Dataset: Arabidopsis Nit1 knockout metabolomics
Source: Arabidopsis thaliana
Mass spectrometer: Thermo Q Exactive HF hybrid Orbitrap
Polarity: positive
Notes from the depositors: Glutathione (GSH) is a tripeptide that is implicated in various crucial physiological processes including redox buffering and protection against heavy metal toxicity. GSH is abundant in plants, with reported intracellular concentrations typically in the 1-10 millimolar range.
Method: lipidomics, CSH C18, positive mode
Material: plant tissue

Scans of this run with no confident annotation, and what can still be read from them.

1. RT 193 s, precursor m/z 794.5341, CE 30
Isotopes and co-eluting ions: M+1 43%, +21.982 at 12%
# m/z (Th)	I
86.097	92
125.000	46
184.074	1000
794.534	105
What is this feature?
Probably PC 36:6;O, C44H76NO9P, as [M+H]+.
Peak formulas, by exact mass: 86.097: C5H12N+; 125.000: C2H6O4P+; 184.074: C5H15NO4P+; 794.534: C44H77NO9P+ precursor

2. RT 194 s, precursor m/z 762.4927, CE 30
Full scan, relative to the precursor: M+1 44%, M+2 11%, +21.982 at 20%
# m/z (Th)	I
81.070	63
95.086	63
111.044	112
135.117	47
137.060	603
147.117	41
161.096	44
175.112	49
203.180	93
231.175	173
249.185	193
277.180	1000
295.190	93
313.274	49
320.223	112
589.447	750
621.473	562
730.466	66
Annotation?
[M+H]+ of C39H72NO11P; a weak lead is CCCCCCCCCCCCCC(=O)OCC(COP(=O)(O)OCCN)OC(=O)CCCC=CCC1C(O)CC(O)C1C=CC(O)CCCCC or something close to it. Class: Glycerophospholipids. This ion alone may not settle the call.
Peak formulas, by exact mass: 81.070: C6H9+; 95.086: C7H11+; 111.044: C6H7O2+; 135.117: C10H15+; 137.060: C8H9O2+; 147.117: C11H15+; 161.096: C11H13O+; 175.112: C12H15O+; 203.180: C15H23+; 231.175: C16H23O+; 249.185: C16H25O2+; 277.180: C17H25O3+; 295.190: C17H27O4+; 313.274: C19H37O3+; 320.223: C19H30NO3+; 589.447: C36H61O6+; 621.473: C37H65O7+; 730.466: C38H69NO10P+ (CH4O lost)

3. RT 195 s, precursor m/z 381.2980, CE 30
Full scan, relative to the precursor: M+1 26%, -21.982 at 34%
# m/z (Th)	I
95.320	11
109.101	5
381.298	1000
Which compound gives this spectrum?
Composition C21H42NaO4+; not identified further. This ion alone may not settle the call.

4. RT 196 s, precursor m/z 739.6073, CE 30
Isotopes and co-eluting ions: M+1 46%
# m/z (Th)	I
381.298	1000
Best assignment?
Composition C42H84NaO8+; not identified further.
Peak formulas, by exact mass: 381.298: C21H42NaO4+

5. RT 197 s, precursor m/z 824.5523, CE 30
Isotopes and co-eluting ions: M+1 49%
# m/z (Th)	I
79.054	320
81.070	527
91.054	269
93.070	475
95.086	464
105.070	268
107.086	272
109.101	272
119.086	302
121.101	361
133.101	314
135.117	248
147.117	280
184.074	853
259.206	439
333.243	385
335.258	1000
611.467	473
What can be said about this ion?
Low-mass fragments fit 147.117 C11H15+, 135.117 C10H15+, 133.101 C10H13+, 121.101 C9H13+, 119.086 C9H11+, 109.101 C8H13+, 107.086 C8H11+, 105.070 C8H9+, 95.086 C7H11+, 93.070 C7H9+, 91.054 C7H7+, 81.070 C6H9+, 79.054 C6H7+.

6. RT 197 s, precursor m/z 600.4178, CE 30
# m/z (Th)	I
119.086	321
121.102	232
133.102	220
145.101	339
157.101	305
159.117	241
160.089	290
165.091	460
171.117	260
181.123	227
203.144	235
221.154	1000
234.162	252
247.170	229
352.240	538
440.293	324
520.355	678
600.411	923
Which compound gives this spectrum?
Low-mass fragments fit 171.117 C13H15+, 159.117 C12H15+, 157.101 C12H13+, 145.101 C11H13+, 133.102 C10H13+, 121.102 C9H13+, 119.086 C9H11+.

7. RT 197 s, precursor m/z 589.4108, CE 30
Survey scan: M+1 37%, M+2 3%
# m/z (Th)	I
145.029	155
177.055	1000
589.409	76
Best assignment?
Ion formula probably C35H57O7+.
Peak formulas, by exact mass: 145.029: C9H5O2+; 177.055: C10H9O3+; 589.409: C35H57O7+ precursor

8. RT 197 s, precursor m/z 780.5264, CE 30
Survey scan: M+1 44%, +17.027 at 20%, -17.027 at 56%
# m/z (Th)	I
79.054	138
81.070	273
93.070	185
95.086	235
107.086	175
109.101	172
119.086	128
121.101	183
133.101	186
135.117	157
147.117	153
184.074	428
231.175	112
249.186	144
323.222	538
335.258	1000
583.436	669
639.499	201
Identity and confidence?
Low-mass fragments fit 147.117 C11H15+, 135.117 C10H15+, 133.101 C10H13+, 121.101 C9H13+, 119.086 C9H11+, 109.101 C8H13+, 107.086 C8H11+, 95.086 C7H11+, 93.070 C7H9+, 81.070 C6H9+, 79.054 C6H7+.

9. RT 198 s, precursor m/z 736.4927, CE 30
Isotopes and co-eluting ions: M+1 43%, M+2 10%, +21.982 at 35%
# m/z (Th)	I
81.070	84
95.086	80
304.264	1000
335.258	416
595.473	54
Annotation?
[M+H]+ of C41H70NO8P; probably LNAPE 36:6|LNAPE 18:3/N-18:3, CCC=CCC=CCC=CCCCCCCCC(=O)NCCOP(=O)(O)OCC(O)COC(=O)CCCCCCCC=CCC=CCC=CCC or a near isomer. Class: Glycerophospholipids.
Chance of each structure for C41H70NO8P [M+H]+: LNAPE 36:6|LNAPE 18:3/N-18:3, CCC=CCC=CCC=CCCCCCCCC(=O)NCCOP(=O)(O)OCC(O)COC(=O)CCCCCCCC=CCC=CCC=CCC, p=0.79; something else, p=0.21
Peak formulas, by exact mass: 81.070: C6H9+; 95.086: C7H11+; 304.264: C20H34NO+; 335.258: C21H35O3+; 595.473: C39H63O4+

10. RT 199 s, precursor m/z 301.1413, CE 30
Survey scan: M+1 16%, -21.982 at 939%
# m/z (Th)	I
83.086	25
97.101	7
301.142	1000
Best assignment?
[M+Na]+ of C16H22O4; a weak lead is Dibutyl phthalate, CCCCOC(=O)c1ccccc1C(=O)OCCCC or something close to it. Class: Benzene and substituted derivatives. This ion alone may not settle the call.
Peak formulas, by exact mass: 83.086: C6H11+; 97.101: C7H13+; 301.142: C16H22NaO4+ precursor

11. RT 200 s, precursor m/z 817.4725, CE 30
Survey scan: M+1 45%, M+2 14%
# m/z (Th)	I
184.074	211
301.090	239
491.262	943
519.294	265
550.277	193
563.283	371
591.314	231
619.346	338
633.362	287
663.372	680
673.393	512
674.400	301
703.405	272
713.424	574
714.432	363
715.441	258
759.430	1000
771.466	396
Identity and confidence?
Losses from the precursor: CH2O2 to 771.466.

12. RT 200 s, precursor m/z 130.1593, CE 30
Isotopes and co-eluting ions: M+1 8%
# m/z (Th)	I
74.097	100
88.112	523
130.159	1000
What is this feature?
Composition C8H20N+; not identified further. Class: Organonitrogen compounds.
Peak formulas, by exact mass: 74.097: C4H12N+ (C4H8 lost); 88.112: C5H14N+ (C3H6 lost); 130.159: C8H20N+ precursor

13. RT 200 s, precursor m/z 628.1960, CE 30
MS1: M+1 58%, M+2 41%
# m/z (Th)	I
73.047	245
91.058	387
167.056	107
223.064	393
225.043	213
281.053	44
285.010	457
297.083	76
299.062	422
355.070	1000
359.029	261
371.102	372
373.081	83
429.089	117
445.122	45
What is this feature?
Likely siloxane background ion.

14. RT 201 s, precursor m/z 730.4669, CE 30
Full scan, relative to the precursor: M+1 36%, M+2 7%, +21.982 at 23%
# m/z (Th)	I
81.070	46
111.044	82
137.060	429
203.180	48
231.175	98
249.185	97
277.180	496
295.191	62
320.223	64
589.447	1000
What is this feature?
Ion formula probably C38H69NO10P+. Class: Glycerophospholipids.
Peak formulas, by exact mass: 81.070: C6H9+; 111.044: C6H7O2+; 137.060: C8H9O2+; 203.180: C15H23+; 231.175: C16H23O+; 249.185: C16H25O2+; 277.180: C17H25O3+; 295.191: C17H27O4+; 320.223: C19H30NO3+; 589.447: C36H61O6+

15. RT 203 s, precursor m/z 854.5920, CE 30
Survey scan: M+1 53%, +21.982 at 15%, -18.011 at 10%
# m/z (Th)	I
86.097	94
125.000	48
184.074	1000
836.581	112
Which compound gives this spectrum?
Losses from the precursor: H2O to 836.581. Low-mass fragments fit 86.097 C5H12N+.

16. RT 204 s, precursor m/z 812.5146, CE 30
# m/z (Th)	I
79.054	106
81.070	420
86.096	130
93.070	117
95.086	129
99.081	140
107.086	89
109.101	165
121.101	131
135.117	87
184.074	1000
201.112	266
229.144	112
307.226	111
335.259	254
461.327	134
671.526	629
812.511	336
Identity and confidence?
Low-mass fragments fit 135.117 C10H15+, 121.101 C9H13+, 109.101 C8H13+, 107.086 C8H11+, 99.081 C6H11O+, 95.086 C7H11+, 93.070 C7H9+, 86.096 C5H12N+, 81.070 C6H9+, 79.054 C6H7+.

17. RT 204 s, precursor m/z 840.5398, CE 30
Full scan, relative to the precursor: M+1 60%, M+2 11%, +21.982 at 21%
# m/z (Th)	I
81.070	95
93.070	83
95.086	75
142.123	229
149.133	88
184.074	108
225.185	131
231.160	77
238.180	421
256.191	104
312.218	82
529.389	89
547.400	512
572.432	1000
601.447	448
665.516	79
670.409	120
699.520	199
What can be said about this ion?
Losses from the precursor: C2H8NO4P to 699.520. Low-mass fragments fit 149.133 C11H17+, 142.123 C8H16NO+, 95.086 C7H11+, 93.070 C7H9+, 81.070 C6H9+.

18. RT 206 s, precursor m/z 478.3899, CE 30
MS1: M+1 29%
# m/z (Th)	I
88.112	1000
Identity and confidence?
Ion formula probably C29H52NO4+.
Peak formulas, by exact mass: 88.112: C5H14N+

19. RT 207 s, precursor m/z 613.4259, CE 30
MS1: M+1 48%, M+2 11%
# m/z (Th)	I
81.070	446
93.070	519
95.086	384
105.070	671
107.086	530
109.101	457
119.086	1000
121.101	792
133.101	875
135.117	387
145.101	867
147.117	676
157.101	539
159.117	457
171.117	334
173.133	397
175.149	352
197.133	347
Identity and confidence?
Ion formula probably C41H57O4+.
Peak formulas, by exact mass: 81.070: C6H9+; 93.070: C7H9+; 95.086: C7H11+; 105.070: C8H9+; 107.086: C8H11+; 109.101: C8H13+; 119.086: C9H11+; 121.101: C9H13+; 133.101: C10H13+; 135.117: C10H15+; 145.101: C11H13+; 147.117: C11H15+; 157.101: C12H13+; 159.117: C12H15+; 171.117: C13H15+; 173.133: C13H17+; 175.149: C13H19+; 197.133: C15H17+

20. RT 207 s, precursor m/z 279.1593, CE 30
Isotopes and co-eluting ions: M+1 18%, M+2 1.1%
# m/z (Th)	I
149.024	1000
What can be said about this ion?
Tentatively MEHP, CCCCC(CC)COC(=O)c1ccccc1C(=O)O (C16H22O4, [M+H]+). Class: Benzene and substituted derivatives.
Chance of each structure for C16H22O4 [M+H]+: MEHP, CCCCC(CC)COC(=O)c1ccccc1C(=O)O, p=0.66; Octyl hydrogen phthalate, CCCCCCCCOC(=O)c1ccccc1C(=O)O, p=0.04; something else, p=0.30
Peak formulas, by exact mass: 149.024: C8H5O3+

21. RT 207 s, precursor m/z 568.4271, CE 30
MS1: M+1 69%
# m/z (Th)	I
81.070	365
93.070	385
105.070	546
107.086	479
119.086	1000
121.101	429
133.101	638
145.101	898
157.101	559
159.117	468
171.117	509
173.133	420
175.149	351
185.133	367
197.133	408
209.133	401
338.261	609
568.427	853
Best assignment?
Low-mass fragments fit 173.133 C13H17+, 171.117 C13H15+, 159.117 C12H15+, 157.101 C12H13+, 145.101 C11H13+, 133.101 C10H13+, 121.101 C9H13+, 119.086 C9H11+, 107.086 C8H11+, 105.070 C8H9+, 93.070 C7H9+, 81.070 C6H9+.

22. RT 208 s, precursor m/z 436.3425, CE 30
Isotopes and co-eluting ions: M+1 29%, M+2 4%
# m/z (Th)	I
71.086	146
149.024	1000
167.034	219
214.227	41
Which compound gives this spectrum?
Likely formula C26H42O4 ([M+NH4]+, ion C26H46NO4+). Class: Benzene and substituted derivatives.
Chance of each structure for C26H42O4 [M+NH4]+: Dinonyl phthalate, CCCCCCCCCOC(=O)c1ccccc1C(=O)OCCCCCCCCC, p=0.11; Octyl decyl phthalate, CCCCCCCCCCOC(=O)c1ccccc1C(=O)OCCCCCCCC, p=0.05; 1-O-heptyl 2-O-undecyl benzene-1,2-dicarboxylate, CCCCCCCCCCCOC(=O)c1ccccc1C(=O)OCCCCCCC, p=0.04; bis(2-ethylheptyl) benzene-1,2-dicarboxylate, CCCCCC(CC)COC(=O)c1ccccc1C(=O)OCC(CC)CCCCC, p=0.03; something else, p=0.77
Peak formulas, by exact mass: 71.086: C5H11+; 149.024: C8H5O3+; 167.034: C8H7O4+

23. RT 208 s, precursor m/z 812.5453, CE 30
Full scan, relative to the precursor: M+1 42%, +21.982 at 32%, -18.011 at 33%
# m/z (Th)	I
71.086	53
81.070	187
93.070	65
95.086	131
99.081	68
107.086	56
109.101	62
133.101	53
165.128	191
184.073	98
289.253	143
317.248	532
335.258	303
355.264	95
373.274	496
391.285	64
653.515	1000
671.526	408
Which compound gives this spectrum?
Ion formula probably C44H79NO10P+. Class: Glycerophospholipids.
Peak formulas, by exact mass: 71.086: C5H11+; 81.070: C6H9+; 93.070: C7H9+; 95.086: C7H11+; 99.081: C6H11O+; 107.086: C8H11+; 109.101: C8H13+; 133.101: C10H13+; 165.128: C11H17O+; 184.073: C5H15NO4P+; 289.253: C20H33O+; 317.248: C21H33O2+; 335.258: C21H35O3+; 355.264: C24H35O2+; 373.274: C24H37O3+; 391.285: C24H39O4+; 653.515: C42H69O5+; 671.526: C42H71O6+

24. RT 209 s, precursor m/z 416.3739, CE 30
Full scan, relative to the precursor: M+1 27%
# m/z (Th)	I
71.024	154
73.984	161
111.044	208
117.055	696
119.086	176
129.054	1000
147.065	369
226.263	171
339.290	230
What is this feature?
Ion formula probably C24H50NO4+.
Peak formulas, by exact mass: 111.044: C6H7O2+; 117.055: C5H9O3+; 119.086: C9H11+; 129.054: C6H9O3+; 147.065: C6H11O4+; 339.290: C21H39O3+ (C3H11NO lost)

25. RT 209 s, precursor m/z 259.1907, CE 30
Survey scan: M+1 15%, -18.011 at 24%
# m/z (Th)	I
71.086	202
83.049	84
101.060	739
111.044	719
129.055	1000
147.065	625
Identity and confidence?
[M+H]+ of C14H26O4; probably Mono(2-ethylhexyl) adipate, CCCCC(CC)COC(=O)CCCCC(=O)O or a near isomer. Class: Fatty Acyls.
Chance of each structure for C14H26O4 [M+H]+: Mono(2-ethylhexyl) adipate, CCCCC(CC)COC(=O)CCCCC(=O)O, p=0.40; Diisobutyl adipate, CC(C)COC(=O)CCCCC(=O)OCC(C)C, p=0.04; something else, p=0.56
Peak formulas, by exact mass: 71.086: C5H11+; 83.049: C5H7O+; 101.060: C5H9O2+; 111.044: C6H7O2+; 129.055: C6H9O3+; 147.065: C6H11O4+
